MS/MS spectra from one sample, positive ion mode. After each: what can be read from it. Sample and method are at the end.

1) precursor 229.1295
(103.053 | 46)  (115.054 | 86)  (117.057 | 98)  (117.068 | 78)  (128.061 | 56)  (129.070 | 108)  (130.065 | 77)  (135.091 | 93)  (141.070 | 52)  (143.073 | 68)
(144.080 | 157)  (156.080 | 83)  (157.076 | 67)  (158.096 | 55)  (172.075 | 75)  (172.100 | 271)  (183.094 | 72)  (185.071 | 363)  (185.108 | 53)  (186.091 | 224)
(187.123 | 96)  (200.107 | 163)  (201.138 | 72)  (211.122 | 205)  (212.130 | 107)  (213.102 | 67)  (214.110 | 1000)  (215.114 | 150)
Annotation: Ranked ion formulas (unconfirmed): C14H17N2O+ 0.83. Assuming C14H17N2O+: assigned ions: 213.102 C13H13N2O+, 211.122 C14H15N2+, 201.138 C13H17N2+, 200.107 C13H14NO+, 187.123 C12H15N2+, 186.091 C12H12NO+, 185.108 C12H13N2+, 185.071 C11H9N2O+, 172.075 C11H10NO+, 158.096 C11H12N+, 157.076 C10H9N2+, 156.080 C11H10N+, 141.070 C11H9+, 135.091 C8H11N2+, 130.065 C9H8N+, 129.070 C10H9+, 117.068 C9H9+, 115.054 C9H7+, 103.053 C8H7+. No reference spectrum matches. Elutes at 4.3 min.

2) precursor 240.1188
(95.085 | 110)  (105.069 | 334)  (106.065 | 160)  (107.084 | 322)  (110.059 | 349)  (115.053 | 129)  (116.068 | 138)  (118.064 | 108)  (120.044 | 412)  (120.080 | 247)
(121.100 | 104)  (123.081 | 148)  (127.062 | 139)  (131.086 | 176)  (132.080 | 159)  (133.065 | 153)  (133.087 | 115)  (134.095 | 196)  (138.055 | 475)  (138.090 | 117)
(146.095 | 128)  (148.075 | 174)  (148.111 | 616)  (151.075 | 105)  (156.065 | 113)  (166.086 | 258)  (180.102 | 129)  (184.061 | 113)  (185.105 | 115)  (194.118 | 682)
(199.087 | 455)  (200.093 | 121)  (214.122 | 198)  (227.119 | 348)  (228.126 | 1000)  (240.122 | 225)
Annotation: Small ions: 116.068 C5H10NO2+. No formula scored well. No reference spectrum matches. Elutes at 4.3 min.

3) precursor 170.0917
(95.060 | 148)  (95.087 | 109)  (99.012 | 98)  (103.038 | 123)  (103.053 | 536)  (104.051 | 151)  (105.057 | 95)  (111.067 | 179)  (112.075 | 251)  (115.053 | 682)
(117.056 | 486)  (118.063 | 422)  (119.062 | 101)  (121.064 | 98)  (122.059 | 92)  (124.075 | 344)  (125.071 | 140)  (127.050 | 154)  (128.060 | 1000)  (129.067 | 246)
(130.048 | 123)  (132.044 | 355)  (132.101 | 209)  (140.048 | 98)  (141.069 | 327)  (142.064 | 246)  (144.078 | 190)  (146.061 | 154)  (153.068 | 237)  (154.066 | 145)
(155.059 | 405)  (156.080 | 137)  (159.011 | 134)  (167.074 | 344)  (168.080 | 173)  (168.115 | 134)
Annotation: Best ion formula, uncertain: C7H12N3O2+. This scan alone may not settle the call. Much of the strong signal is not assigned to this ion. Elutes at 4.3 min.

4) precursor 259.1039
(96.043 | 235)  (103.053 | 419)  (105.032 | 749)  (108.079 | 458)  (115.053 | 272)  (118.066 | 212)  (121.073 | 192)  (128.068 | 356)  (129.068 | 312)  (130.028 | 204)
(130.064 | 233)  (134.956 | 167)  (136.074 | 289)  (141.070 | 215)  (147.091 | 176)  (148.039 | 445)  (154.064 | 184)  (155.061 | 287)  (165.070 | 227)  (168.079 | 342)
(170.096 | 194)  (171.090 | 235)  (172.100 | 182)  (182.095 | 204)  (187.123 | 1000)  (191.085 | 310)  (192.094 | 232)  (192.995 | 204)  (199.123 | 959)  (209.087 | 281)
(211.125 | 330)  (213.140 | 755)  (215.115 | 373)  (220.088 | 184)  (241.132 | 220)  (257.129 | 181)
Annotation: Neutral losses: CO2 to 215.115, C5H7NO3 to 130.064. No formula scored well. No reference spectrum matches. Elutes at 4.3 min.

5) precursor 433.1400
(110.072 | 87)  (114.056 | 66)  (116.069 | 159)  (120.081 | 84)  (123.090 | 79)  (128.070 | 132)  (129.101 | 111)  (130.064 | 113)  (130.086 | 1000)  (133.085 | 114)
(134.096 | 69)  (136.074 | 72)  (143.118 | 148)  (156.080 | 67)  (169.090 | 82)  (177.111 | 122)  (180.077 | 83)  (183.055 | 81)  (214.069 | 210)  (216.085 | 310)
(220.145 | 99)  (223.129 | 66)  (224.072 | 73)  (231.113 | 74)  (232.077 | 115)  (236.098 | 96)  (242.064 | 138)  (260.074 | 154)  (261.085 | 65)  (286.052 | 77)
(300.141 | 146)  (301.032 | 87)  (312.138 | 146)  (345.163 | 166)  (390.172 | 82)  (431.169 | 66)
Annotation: Small ions: 116.069 C5H10NO2+. Ranked ion formulas (unconfirmed): C15H26N2NaO11+ 0.14; C21H25N2O6S+ 0.08. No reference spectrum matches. Elutes at 4.3 min.

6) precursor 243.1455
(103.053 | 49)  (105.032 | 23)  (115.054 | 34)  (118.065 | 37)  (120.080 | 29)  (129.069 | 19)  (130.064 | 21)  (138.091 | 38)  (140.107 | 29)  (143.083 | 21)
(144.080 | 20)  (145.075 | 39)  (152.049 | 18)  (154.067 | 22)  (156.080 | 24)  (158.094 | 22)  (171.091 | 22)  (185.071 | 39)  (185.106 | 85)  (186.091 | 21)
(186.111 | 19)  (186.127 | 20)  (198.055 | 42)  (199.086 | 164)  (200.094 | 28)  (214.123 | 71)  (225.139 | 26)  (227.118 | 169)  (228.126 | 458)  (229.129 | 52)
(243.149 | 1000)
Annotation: Likely formula C15H18N2O ([M+H]+, ion C15H19N2O+). Estimated probability 0.73. Elutes at 4.4 min.
Peak assignments: 243.149: precursor; 227.118: C14H15N2O+ (loss of CH4); 225.139: C15H17N2+ (loss of H2O); 214.123: C14H16NO+ (loss of CH3N); 199.086: C12H11N2O+ (loss of C3H8); 186.127: C13H16N+ (loss of C2H3NO); 186.091: C12H12NO+ (loss of C3H7N); 185.106: C12H13N2+ (loss of C3H6O); 185.071: C11H9N2O+ (loss of C4H10); 171.091: C11H11N2+ (loss of C4H8O); 158.094: C11H12N+ (loss of C4H7NO); 156.080: C11H10N+ (loss of C4H9NO); 145.075: C9H9N2+ (loss of C6H10O); 143.083: C11H11+; 140.107: C8H14NO+; 138.091: C8H12NO+; 130.064: C9H8N+; 129.069: C10H9+; 120.080: C8H10N+; 118.065: C8H8N+; 115.054: C9H7+; 105.032: C7H5O+; 103.053: C8H7+

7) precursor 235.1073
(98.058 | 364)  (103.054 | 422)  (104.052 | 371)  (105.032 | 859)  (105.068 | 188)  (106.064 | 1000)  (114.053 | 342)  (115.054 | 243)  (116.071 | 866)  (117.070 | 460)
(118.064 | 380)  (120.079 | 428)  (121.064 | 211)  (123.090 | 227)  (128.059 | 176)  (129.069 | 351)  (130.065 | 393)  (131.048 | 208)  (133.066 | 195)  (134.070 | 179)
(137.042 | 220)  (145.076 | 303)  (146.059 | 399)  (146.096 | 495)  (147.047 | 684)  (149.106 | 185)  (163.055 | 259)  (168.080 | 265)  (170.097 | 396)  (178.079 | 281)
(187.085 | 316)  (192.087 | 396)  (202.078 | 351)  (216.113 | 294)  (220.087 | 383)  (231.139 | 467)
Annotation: Neutral losses: C3H2O3 to 149.106, C5H7NO3 to 106.064. Small ions: 116.071 C5H10NO2+, 115.054 C9H7+. Ranked ion formulas (unconfirmed): C12H15N2O3+ 0.22. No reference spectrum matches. Elutes at 4.4 min.

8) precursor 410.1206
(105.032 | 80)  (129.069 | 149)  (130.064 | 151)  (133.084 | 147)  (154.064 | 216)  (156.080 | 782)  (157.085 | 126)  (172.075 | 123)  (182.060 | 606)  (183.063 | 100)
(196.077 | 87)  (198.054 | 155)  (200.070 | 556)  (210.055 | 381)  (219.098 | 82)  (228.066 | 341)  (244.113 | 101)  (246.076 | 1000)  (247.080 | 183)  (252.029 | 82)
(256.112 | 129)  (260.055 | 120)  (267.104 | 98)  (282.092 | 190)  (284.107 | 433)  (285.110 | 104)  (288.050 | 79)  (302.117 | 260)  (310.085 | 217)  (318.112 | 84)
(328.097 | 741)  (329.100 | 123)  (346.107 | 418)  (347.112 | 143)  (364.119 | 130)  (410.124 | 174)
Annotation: Neutral losses: CH2O2 + H2O to 346.107. Ranked ion formulas (unconfirmed): C22H20NO7+ 0.31. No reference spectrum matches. Elutes at 4.4 min.

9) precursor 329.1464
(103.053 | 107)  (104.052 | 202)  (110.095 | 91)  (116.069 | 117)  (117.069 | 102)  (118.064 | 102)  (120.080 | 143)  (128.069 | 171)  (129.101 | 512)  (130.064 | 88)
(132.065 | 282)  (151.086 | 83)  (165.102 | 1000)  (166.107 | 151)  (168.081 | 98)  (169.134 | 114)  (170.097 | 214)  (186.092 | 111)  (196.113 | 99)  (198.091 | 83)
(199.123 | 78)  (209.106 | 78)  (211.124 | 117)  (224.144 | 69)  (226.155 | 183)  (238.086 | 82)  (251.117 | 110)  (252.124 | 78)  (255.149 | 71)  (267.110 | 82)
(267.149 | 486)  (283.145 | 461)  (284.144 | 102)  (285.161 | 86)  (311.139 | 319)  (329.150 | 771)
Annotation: Best ion formula, uncertain: C18H21N2O4+. Estimated probability 0.57. Elutes at 4.4 min.
Peak assignments: 329.150: precursor; 311.139: C18H19N2O3+ (loss of H2O); 285.161: C17H21N2O2+ (loss of CO2); 283.145: C17H19N2O2+ (loss of CH2O2); 267.149: C17H19N2O+ (loss of CH2O3); 267.110: C16H15N2O2+ (loss of C2H6O2); 255.149: C16H19N2O+ (loss of C2H2O3); 251.117: C16H15N2O+ (loss of C2H6O3); 238.086: C15H12NO2+ (loss of C3H9NO2); 226.155: C16H20N+; 224.144: C16H18N+; 211.124: C14H15N2+; 209.106: C14H13N2+; 199.123: C13H15N2+; 198.091: C13H12NO+; 186.092: C12H12NO+; 170.097: C12H12N+; 168.081: C12H10N+; 165.102: C9H13N2O+; 151.086: C8H11N2O+; 132.065: C5H10NO3+; 130.064: C9H8N+; 129.101: C6H13N2O+; 128.069: C6H10NO2+; 120.080: C8H10N+; 118.064: C8H8N+; 117.069: C9H9+; 116.069: C5H10NO2+; 110.095: C7H12N+; 103.053: C8H7+

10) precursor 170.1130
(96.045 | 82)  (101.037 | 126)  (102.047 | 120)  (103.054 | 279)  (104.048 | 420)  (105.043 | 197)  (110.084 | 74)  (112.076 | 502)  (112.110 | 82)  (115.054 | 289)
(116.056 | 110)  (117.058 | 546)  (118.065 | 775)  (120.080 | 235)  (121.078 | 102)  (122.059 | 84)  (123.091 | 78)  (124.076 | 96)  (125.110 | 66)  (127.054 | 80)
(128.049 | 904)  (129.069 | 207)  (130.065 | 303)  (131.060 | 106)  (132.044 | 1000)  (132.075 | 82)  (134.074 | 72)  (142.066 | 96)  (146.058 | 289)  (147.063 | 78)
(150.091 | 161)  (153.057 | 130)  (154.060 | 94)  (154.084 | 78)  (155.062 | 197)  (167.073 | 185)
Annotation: No formula scored well. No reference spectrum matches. Elutes at 4.4 min.

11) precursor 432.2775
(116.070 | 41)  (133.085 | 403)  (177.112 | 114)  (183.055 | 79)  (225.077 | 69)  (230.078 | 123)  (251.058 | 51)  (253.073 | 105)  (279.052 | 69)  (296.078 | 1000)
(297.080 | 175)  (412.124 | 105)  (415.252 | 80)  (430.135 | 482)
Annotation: Best ion formula, uncertain: C18H42NO10+. Much of the strong signal is not assigned to this ion. Elutes at 4.5 min.

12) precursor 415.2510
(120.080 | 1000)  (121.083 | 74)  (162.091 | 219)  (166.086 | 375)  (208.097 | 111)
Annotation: Ranked ion formulas (unconfirmed): C19H35N4O6+ 0.09. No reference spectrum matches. Elutes at 4.5 min.

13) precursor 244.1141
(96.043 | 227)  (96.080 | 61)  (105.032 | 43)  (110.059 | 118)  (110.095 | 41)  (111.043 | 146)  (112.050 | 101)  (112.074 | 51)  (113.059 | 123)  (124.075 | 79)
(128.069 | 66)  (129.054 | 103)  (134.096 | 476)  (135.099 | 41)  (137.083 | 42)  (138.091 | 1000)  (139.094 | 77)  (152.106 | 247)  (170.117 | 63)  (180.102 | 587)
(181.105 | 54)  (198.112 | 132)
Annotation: Likely formula C11H17NO5 ([M+H]+, ion C11H18NO5+). Estimated probability 0.88. Elutes at 4.6 min.
Peak assignments: 198.112: C10H16NO3+ (loss of CH2O2); 180.102: C10H14NO2+ (loss of CH2O2 + H2O); 170.117: C9H16NO2+ (loss of C2H2O3); 152.106: C9H14NO+ (loss of C2H4O4); 138.091: C8H12NO+; 134.096: C9H12N+; 129.054: C6H9O3+; 128.069: C6H10NO2+; 124.075: C7H10NO+; 113.059: C6H9O2+; 112.074: C6H10NO+; 111.043: C6H7O2+; 110.095: C7H12N+; 110.059: C6H8NO+; 105.032: C7H5O+; 96.080: C6H10N+; 96.043: C5H6NO+

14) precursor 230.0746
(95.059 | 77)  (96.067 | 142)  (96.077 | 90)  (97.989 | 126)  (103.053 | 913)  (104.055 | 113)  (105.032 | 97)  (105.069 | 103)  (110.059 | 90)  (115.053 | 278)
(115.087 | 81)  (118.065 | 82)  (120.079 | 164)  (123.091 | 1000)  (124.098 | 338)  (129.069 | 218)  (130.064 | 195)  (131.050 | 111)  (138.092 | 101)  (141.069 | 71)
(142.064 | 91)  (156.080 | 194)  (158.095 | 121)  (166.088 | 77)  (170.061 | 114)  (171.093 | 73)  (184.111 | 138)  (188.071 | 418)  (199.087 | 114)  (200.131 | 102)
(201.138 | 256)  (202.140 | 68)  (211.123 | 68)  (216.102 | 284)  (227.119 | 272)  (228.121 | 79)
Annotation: The ion is C11H13NNaO3+. Another ion of the same compound would help confirm this. Elutes at 4.6 min.

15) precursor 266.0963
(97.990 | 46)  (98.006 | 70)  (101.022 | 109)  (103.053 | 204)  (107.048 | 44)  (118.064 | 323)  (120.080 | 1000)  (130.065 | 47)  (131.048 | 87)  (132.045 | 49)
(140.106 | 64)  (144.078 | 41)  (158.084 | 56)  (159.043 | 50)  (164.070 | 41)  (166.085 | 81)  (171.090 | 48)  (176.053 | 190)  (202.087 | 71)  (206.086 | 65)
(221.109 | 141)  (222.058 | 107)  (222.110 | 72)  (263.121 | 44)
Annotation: Likely formula C11H17NO5 ([M+Na]+, ion C11H17NNaO5+). Another ion of the same compound would help confirm this. Estimated probability 0.78. Elutes at 4.6 min.
Peak assignments: 222.110: C10H17NNaO3+ (loss of CO2); 166.085: C9H12NO2+; 164.070: C9H10NO2+; 159.043: C10H7O2+; 140.106: C8H14NO+; 132.045: C8H6NO+; 131.048: C9H7O+; 130.065: C9H8N+; 120.080: C8H10N+; 107.048: C7H7O+; 101.022: C4H5O3+

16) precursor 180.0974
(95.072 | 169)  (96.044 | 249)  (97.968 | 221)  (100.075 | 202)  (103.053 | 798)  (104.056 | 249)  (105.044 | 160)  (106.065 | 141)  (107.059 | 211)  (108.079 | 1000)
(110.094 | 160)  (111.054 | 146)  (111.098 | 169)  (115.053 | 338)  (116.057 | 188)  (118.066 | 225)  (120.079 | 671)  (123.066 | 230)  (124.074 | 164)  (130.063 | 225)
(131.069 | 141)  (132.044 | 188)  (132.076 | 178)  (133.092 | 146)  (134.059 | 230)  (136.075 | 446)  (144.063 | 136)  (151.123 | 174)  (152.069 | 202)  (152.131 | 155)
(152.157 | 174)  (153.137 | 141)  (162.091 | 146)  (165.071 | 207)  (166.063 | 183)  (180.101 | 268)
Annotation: No formula scored well. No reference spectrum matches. Elutes at 4.6 min.

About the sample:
Organism or sample type: Photorhabdus or Xenorhabdus
MS platform: impact
Preparation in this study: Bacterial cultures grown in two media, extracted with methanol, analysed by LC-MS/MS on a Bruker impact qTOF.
Sample metadata: material: bacterial culture extract; method: Bruker impact qTOF LC-MS/MS; extract: methanol
Data set: PhotoXeno Thai screen
Tags: Thailand, Bacteria, Xenorhabdus, Photorhabdus
